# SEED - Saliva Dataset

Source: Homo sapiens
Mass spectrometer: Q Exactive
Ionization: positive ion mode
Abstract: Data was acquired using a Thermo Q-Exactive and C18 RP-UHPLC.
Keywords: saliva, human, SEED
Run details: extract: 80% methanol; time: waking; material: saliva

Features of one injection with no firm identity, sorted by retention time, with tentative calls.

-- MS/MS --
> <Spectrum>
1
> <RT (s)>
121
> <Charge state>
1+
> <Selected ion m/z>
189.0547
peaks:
(91.0425,5)
(119.0490,48) C8H7O+
(130.0875,5)
(133.0651,7) C9H9O+
(161.0602,8) C10H9O2+
(161.0954,6)
(189.0542,100) precursor
Call: Ion C11H9O3+, likely [M+H]+ of C11H8O3; structure open. (p = 0.77).
Candidates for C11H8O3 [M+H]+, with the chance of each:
  4-hydroxy-6-methylnaphthalene-1,2-dione, Cc1ccc2c(c1)C(O)=CC(=O)C2=O: 27%
  4-hydroxy-5-methylnaphthalene-1,2-dione, Cc1cccc2c1C(O)=CC(=O)C2=O: 18%
  4-hydroxy-7-methylnaphthalene-1,2-dione, Cc1ccc2c(c1)C(=O)C(=O)C=C2O: 13%
  none of these: 42%

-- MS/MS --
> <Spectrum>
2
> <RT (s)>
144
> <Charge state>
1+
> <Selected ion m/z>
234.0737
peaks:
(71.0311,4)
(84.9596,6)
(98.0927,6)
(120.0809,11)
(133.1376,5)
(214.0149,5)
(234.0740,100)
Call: The ion is C10H13NNaO4+. This ion alone may not settle the call.

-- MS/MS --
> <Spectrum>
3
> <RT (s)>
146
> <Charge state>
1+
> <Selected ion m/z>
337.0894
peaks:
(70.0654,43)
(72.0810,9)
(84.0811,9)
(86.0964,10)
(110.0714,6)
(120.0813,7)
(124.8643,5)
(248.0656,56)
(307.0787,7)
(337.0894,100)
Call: Mass differences fit CH2O to 307.0787. Fragments with one fitting formula: 120.0813 C8H10N+, 110.0714 C5H8N3+, 86.0964 C5H12N+, 84.0811 C5H10N+, 72.0810 C4H10N+, 70.0654 C4H8N+. Possible markers: 86.0964 (leucine or isoleucine immonium), 84.0811 (lysine or pipecolate immonium), 70.0654 (proline immonium). No formula scored well. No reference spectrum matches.

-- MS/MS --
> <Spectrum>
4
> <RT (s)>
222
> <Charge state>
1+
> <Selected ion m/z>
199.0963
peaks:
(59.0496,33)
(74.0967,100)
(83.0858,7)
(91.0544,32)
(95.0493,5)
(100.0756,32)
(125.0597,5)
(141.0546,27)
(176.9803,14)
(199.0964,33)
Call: Ion C10H15O4+, likely [M+H]+ of C10H14O4; structure open.

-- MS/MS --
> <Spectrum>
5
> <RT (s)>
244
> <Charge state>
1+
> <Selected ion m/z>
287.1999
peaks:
(60.0526,4)
(96.9064,5)
(107.0854,12) C8H11+
(125.9749,5)
(161.0963,7) C11H13O+
(162.9278,5)
(175.1112,7) C12H15O+
(191.1042,6)
(269.1895,22) C19H25O+
(287.2003,100) precursor
Call: Ion C19H27O2+, likely [M+H]+ of C19H26O2; structure open. Likely class: Steroids and steroid derivatives. (p = 0.73).
Candidates, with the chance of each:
  CC12CC(=O)C3C(CCC4CC=CCC43C)C1CCC2=O as [M+H]+: 27%
  CC12CCC3C(CCC4CCCC(=O)C43C)C1=CC=C2O as [M+H]+: 9%
  4,5-Epoxy-17beta-hydroxy-5-androstan-3-one, CC12CCC3C(CCC45OC4C(=O)CCC35C)C1CCC2O as [M+H-H2O]+: 6%
  11-Ketoandrosterone, CC12CC(=O)C3C(CCC4CC(O)CCC43C)C1CCC2=O as [M+H-H2O]+: 6%
  CC12C(=O)CCC1C1CCC3CC(O)CCC3(C)C1CC2=O as [M+H-H2O]+: 3%
  none of these: 49%

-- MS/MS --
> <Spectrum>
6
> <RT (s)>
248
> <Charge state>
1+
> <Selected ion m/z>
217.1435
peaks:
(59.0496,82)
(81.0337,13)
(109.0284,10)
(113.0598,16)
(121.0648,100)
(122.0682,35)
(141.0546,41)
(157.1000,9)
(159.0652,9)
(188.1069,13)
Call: Fragments with one fitting formula: 159.0652 C7H11O4+, 113.0598 C6H9O2+, 59.0496 C3H7O+. No formula scored well. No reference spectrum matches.

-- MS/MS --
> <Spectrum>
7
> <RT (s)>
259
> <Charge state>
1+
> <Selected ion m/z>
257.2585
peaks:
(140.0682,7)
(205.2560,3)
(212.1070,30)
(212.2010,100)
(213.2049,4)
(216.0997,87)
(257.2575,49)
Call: Ion formula probably C15H33N2O+.

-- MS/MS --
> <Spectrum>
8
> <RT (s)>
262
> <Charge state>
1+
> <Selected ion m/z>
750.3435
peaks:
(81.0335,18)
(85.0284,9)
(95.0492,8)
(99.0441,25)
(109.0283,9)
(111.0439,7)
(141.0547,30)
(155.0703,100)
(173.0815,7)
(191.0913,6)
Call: Fragments with one fitting formula: 155.0703 C8H11O3+, 141.0547 C7H9O3+, 111.0439 C6H7O2+, 109.0283 C6H5O2+, 99.0441 C5H7O2+, 95.0492 C6H7O+, 85.0284 C4H5O2+, 81.0335 C5H5O+. Formula candidates: C36H52N3O14+ 0.15. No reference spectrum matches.
